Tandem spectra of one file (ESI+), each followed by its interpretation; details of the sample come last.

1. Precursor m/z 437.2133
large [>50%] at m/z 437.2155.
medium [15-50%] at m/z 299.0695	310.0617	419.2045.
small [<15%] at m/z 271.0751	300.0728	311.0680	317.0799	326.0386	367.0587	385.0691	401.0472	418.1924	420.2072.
Ion C21H34NaO8+, likely [M+Na]+ of C21H34O8; structure open. Elutes at 195 s.

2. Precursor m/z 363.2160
large [>50%] at m/z 145.1009 [C11H13+]	187.1478 [C14H19+]	259.1321 [C16H19O3+]	327.1946 [C21H27O3+]	345.2052 [C21H29O4+]	363.2169 [C21H31O5+ (precursor)].
medium [15-50%] at m/z 102.0913	109.1010 [C8H13+]	119.0853 [C9H11+]	123.0439 [C7H7O2+]	125.0959 [C8H13O+]	205.1587 [C14H21O+]	241.1219	285.0188.
Ion C21H31O5+, likely [M+H]+ of C21H30O5; structure open. Elutes at 187 s.

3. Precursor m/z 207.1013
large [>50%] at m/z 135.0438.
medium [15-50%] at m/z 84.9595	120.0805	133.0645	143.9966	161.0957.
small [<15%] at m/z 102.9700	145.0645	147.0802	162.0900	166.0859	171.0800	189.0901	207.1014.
Precursor loses H2O to 189.0901, 2 H2O to 171.0800, CH2O2 to 161.0957, C2H4O2 to 147.0802. No formula scored well. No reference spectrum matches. Elutes at 183 s.

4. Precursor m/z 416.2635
large [>50%] at m/z 187.1479 [C14H19+]	201.1634 [C15H21+]	247.1687	345.2051 [C21H29O4+]	363.2162 [C21H31O5+].
medium [15-50%] at m/z 99.0439 [C5H7O2+]	109.1010 [C8H13+]	145.1009 [C11H13+]	159.1165 [C12H15+]	205.1583 [C14H21O+]	219.1739 [C15H23O+]	229.1582	309.1844	327.1947 [C21H27O3+].
Ion C21H38NO7+, likely [M+NH4]+ of C21H34O7; structure open. Elutes at 223 s.

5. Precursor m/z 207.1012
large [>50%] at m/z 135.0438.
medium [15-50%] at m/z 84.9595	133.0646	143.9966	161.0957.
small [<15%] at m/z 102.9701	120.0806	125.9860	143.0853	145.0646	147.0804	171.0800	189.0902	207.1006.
Precursor loses H2O to 189.0902, 2 H2O to 171.0800, CH2O2 to 161.0957, C2H4O2 to 147.0804. By mass alone: 143.0853 C11H11+. No formula scored well. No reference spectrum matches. Elutes at 196 s.

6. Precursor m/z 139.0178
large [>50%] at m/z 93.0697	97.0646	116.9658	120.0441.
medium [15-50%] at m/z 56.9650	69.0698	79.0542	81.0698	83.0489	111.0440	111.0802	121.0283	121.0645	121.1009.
No formula scored well. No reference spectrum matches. Elutes at 215 s.

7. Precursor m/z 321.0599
large [>50%] at m/z 231.0647 [C13H11O4+].
medium [15-50%] at m/z 277.0701 [C14H13O6+]	303.0493 [C15H11O7+]	321.0597 [C15H13O8+ (precursor)].
small [<15%] at m/z 175.0750 [C11H11O2+]	203.0700 [C12H11O3+]	204.0777	205.0854 [C12H13O3+]	229.0492 [C13H9O4+]	232.0682	233.0803 [C13H13O4+]	257.0442 [C14H9O5+]	275.0547 [C14H11O6+]	303.1581.
[M+H]+ of C15H12O8; a weak lead is alternarian acid, COc1cc(O)c(C(=O)O)c(-c2c(C)cc(C(=O)O)oc2=O)c1 or something close to it. Elutes at 227 s.
Structure candidates for C15H12O8 [M+H]+, most likely first: alternarian acid, COc1cc(O)c(C(=O)O)c(-c2c(C)cc(C(=O)O)oc2=O)c1 (0.10) | Alternatain B, COc1cc(O)c(C(=O)O)c(-c2cc(=O)oc(C(=O)O)c2C)c1 (0.05) | not listed (0.85)

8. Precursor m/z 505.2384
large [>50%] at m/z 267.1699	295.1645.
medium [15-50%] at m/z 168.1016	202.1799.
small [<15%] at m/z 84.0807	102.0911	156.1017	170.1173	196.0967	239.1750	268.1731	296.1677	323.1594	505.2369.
Ranked ion formulas (unconfirmed): C22H37N2O11+ (score 0.59, explains 87%); C23H41N2O6S2+ (score 0.20, explains 96%). Under C22H37N2O11+: fragment formulas: 323.1594 C16H23N2O5+, 295.1645 C15H23N2O4+, 267.1699 C14H23N2O3+, 239.1750 C13H23N2O2+, 202.1799 C11H24NO2+, 168.1016 C9H14NO2+, 156.1017 C8H14NO2+, 84.0807 C5H10N+. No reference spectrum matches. Elutes at 226 s.

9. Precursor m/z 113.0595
large [>50%] at m/z 69.0334 [C4H5O+]	113.0594 [C6H9O2+ (precursor)].
small [<15%] at m/z 67.0542 [C5H7+]	68.0495	69.0699 [C5H9+]	70.0287	70.0650	71.0491	72.9369	79.0541	95.0490 [C6H7O+]	96.0077	96.0806	97.0646.
Tentatively (Hydroxyethyl)methacrylate, C=C(C)C(=O)OCCO (C6H10O3, [M+H-H2O]+). Elutes at 220 s.
Structure candidates for C6H10O3 [M+H-H2O]+, most likely first: (Hydroxyethyl)methacrylate, C=C(C)C(=O)OCCO (0.67) | not listed (0.33)

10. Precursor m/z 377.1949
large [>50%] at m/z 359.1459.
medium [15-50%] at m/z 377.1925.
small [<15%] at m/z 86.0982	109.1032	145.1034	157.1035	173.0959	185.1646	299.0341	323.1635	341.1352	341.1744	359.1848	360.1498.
Ion C21H29O6+, likely [M+H]+ of C21H28O6; structure open. Elutes at 199 s.

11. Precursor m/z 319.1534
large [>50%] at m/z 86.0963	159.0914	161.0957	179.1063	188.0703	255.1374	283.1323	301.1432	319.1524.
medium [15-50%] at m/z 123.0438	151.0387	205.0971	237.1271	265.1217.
Precursor loses H2O to 301.1432, 2 H2O to 283.1323, 3 H2O to 265.1217, CH2O2 + H2O to 255.1374. By mass alone: 159.0914 C10H11N2+, 123.0438 C7H7O2+, 86.0963 C5H12N+. Commonly read as 159.0914 (tryptophan immonium), 86.0963 (leucine or isoleucine immonium), though other structures fit. No formula scored well. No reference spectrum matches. Elutes at 187 s.

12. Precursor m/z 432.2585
large [>50%] at m/z 160.0754 [C10H10NO+]	415.1703.
medium [15-50%] at m/z 86.0963	109.1011 [C8H13+]	143.1064 [C8H15O2+]	195.0650 [C10H11O4+]	217.0978	279.1551	343.1896 [C21H27O4+]	361.1996 [C21H29O5+]	379.2112 [C21H31O6+]	397.1620.
small [<15%] at m/z 127.1116 [C8H15O+]	145.1012 [C11H13+].
Best ion formula, uncertain: C21H38NO8+. A better scan would help confirm this. Elutes at 222 s.

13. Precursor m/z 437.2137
large [>50%] at m/z 437.2135 [C21H34NaO8+ (precursor)].
medium [15-50%] at m/z 419.2038 [C21H32NaO7+].
small [<15%] at m/z 184.0747	287.0692	315.0641	316.0710	335.1813	401.1953	418.1895	420.2067.
Best ion formula, uncertain: C21H34NaO8+. Another ion of the same compound would help confirm this. Elutes at 206 s.

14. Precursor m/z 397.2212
large [>50%] at m/z 209.1532 [C13H21O2+]	361.1986.
medium [15-50%] at m/z 81.0698 [C6H9+]	107.0853 [C8H11+]	109.1010 [C8H13+]	121.1010	123.0438 [C7H7O2+]	145.1009 [C11H13+]	173.0956 [C12H13O+]	187.1479 [C14H19+]	191.1064 [C12H15O2+]	191.1427 [C13H19O+]	343.1886	379.2083.
Ion C21H33O7+, likely [M+H]+ of C21H32O7; structure open. Elutes at 232 s.

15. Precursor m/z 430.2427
large [>50%] at m/z 216.1227 [C10H18NO4+].
medium [15-50%] at m/z 123.1166 [C9H15+]	159.0649 [C7H11O4+]	341.1736 [C21H25O4+]	359.1844 [C21H27O5+]	377.1950 [C21H29O6+]	430.2428 [C21H36NO8+ (precursor)].
small [<15%] at m/z 115.0388 [C5H7O3+]	214.1071 [C10H16NO4+]	233.1532 [C15H21O2+]	243.1376	261.1479	285.1480 [C18H21O3+]	323.1635.
Likely COC(=O)CCC(=O)OCCN1C(C)(C)CC(OC(=O)CCC(=O)OC)CC1(C)C (C21H35NO8, [M+H]+). A better scan would help confirm this. Elutes at 210 s.
Structure candidates for C21H35NO8 [M+H]+, most likely first: COC(=O)CCC(=O)OCCN1C(C)(C)CC(OC(=O)CCC(=O)OC)CC1(C)C (0.71) | not listed (0.29)

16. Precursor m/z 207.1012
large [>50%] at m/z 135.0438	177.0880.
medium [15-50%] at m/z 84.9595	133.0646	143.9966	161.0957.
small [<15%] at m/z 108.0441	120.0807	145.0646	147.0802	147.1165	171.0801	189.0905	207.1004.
Precursor loses H2O to 189.0905, 2 H2O to 171.0801, CH2O2 to 161.0957, C2H4O2 to 147.0802. By mass alone: 147.1165 C11H15+. No formula scored well. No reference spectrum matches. Elutes at 230 s.

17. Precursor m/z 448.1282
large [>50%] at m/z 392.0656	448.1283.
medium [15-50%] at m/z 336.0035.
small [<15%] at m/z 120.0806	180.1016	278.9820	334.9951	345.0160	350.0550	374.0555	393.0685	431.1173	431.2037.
Reads as metal adduct ion. Elutes at 237 s.

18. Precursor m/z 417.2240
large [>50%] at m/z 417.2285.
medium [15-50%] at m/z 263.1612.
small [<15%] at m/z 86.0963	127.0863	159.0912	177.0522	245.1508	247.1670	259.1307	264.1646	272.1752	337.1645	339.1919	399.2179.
By mass alone: 159.0912 C10H11N2+, 127.0863 C6H11N2O+, 86.0963 C5H12N+. No formula scored well. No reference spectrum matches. Elutes at 216 s.

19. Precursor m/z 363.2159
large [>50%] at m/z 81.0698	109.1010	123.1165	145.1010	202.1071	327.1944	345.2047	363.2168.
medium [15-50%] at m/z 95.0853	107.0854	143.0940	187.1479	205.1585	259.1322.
Precursor loses H2O to 345.2047, 2 H2O to 327.1944. By mass alone: 145.1010 C11H13+, 123.1165 C9H15+, 109.1010 C8H13+, 107.0854 C8H11+, 95.0853 C7H11+, 81.0698 C6H9+. No formula scored well. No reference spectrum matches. Elutes at 198 s.

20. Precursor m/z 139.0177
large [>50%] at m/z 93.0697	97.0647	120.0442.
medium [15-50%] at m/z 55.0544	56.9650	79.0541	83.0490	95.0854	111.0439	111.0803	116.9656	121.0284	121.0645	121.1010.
By mass alone: 55.0544 C4H7+. No formula scored well. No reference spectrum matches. Elutes at 202 s.

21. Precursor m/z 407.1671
large [>50%] at m/z 357.1300.
medium [15-50%] at m/z 389.1532	389.2325	407.1634 [C19H28NaO8+ (precursor)].
small [<15%] at m/z 85.0269	227.1425	358.1334	375.1409 [C18H24NaO7+].
Ion C19H28NaO8+, likely [M+Na]+ of C19H28O8; structure open. A better scan would help confirm this. Elutes at 228 s.

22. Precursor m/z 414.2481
large [>50%] at m/z 361.2003 [C21H29O5+].
medium [15-50%] at m/z 58.0653	109.1012 [C8H13+]	143.1064 [C8H15O2+]	157.1008 [C12H13+]	173.0958 [C12H13O+]	214.1072 [C10H16NO4+]	217.1583 [C15H21O+]	227.1426 [C16H19O+]	245.1530	261.1455	325.1796 [C21H25O3+]	343.1897 [C21H27O4+]	379.2116 [C21H31O6+].
Best ion formula, uncertain: C21H36NO7+. Elutes at 235 s.

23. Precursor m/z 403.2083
large [>50%] at m/z 403.2081 [C21H32NaO6+ (precursor)].
medium [15-50%] at m/z 245.1507 [C14H22NaO2+]	263.1613 [C14H24NaO3+].
small [<15%] at m/z 72.0807	123.1167	163.0361 [C7H8NaO3+]	202.1075	246.1542	264.1644	339.1918 [C20H28NaO3+]	385.1976 [C21H30NaO5+]	386.2007.
Ion C21H32NaO6+, likely [M+Na]+ of C21H32O6; structure open. Elutes at 193 s.

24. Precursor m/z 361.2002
large [>50%] at m/z 343.1503.
medium [15-50%] at m/z 119.0853 [C9H11+]	203.1426 [C14H19O+]	221.1530 [C14H21O2+]	325.1788 [C21H25O3+]	343.1898 [C21H27O4+]	361.2011 [C21H29O5+ (precursor)].
small [<15%] at m/z 107.0853 [C8H11+]	123.0438 [C7H7O2+]	133.1009 [C10H13+]	145.1008 [C11H13+]	147.1165 [C11H15+]	307.1690 [C21H23O2+]	344.1539.
Ion C21H29O5+, likely [M+H]+ of C21H28O5; structure open. Elutes at 218 s.

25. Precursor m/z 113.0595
large [>50%] at m/z 69.0335 [C4H5O+]	113.0595 [C6H9O2+ (precursor)].
small [<15%] at m/z 67.0543 [C5H7+]	68.0495	69.0699 [C5H9+]	70.0287	71.0491 [C4H7O+]	72.9370	79.0541	85.0647	90.9478	95.0490 [C6H7O+]	96.0078	96.0806.
Tentatively (Hydroxyethyl)methacrylate, C=C(C)C(=O)OCCO (C6H10O3, [M+H-H2O]+). Elutes at 193 s.
Structure candidates for C6H10O3 [M+H-H2O]+, most likely first: (Hydroxyethyl)methacrylate, C=C(C)C(=O)OCCO (0.66) | not listed (0.34)

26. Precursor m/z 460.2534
large [>50%] at m/z 159.0649 [C7H11O4+]	360.1643 [C16H26NO8+]	460.2531 [C22H38NO9+ (precursor)].
medium [15-50%] at m/z 320.1332 [C13H22NO8+].
small [<15%] at m/z 84.0806 [C5H10N+]	85.0646 [C5H9O+]	99.0439 [C5H7O2+]	102.0912 [C5H12NO+]	123.1166 [C9H15+]	144.0654 [C6H10NO3+]	145.0493 [C6H9O4+]	160.0682	246.1330 [C11H20NO5+]	361.1675.
Ion C22H38NO9+, likely [M+H]+ of C22H37NO9; structure open. Elutes at 189 s.
Structure candidates for C22H37NO9 [M+H]+, most likely first: COC(=O)CCC(=O)OCCOC(=O)CCC(=O)OCCN1C(C)(C)CC(O)CC1(C)C (in silico) (0.18) | not listed (0.82)

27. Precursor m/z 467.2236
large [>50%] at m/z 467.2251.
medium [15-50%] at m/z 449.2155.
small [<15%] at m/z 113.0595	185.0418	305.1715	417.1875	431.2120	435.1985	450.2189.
Ion C22H36NaO9+, likely [M+Na]+ of C22H36O9; structure open. Elutes at 203 s.

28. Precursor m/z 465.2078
large [>50%] at m/z 447.1982 [C22H32NaO8+]	465.2076 [C22H34NaO9+ (precursor)].
medium [15-50%] at m/z 433.1806.
small [<15%] at m/z 85.0647 [C5H9O+]	113.0596 [C6H9O2+]	281.2258	303.1558 [C16H24NaO4+]	333.1664 [C17H26NaO5+]	401.0452	415.1718	429.1871	434.1832	447.3075	448.1990.
Best ion formula, uncertain: C22H34NaO9+. Another ion of the same compound would help confirm this. Elutes at 234 s.

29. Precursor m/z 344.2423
large [>50%] at m/z 344.2433 [C18H34NO5+ (precursor)].
medium [15-50%] at m/z 86.0963 [C5H12N+]	102.0912 [C5H12NO+]	185.1644	244.1542 [C12H22NO4+].
small [<15%] at m/z 72.0807 [C4H10N+]	81.0697 [C6H9+]	109.1009 [C8H13+]	123.1166 [C9H15+]	165.0879	202.1075 [C9H16NO4+]	213.1599	258.0638	327.1942.
Ion C18H34NO5+, likely [M+H]+ of C18H33NO5; structure open. Likely class: Fatty Acyls. A better scan would help confirm this. Elutes at 196 s.
Structure candidates for C18H33NO5 [M+H]+, most likely first: CCCOC(=O)CCC(=O)OC1CC(C)(C)N(CCO)C(C)(C)C1 (in silico) (0.06) | CC(C)OC(=O)CCC(=O)OC1CC(C)(C)N(CCO)C(C)(C)C1 (in silico) (0.04) | not listed (0.90)

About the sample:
Species: Alternaria
Acquired on: Q Exactive
Preparation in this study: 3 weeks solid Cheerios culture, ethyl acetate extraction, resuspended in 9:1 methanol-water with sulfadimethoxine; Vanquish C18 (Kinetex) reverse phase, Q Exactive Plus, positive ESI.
Time: 3 weeks
Method: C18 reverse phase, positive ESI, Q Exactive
Material: fungal culture extract
Extract: ethyl acetate
Study: Chemical and Genetic Fungal Diversity
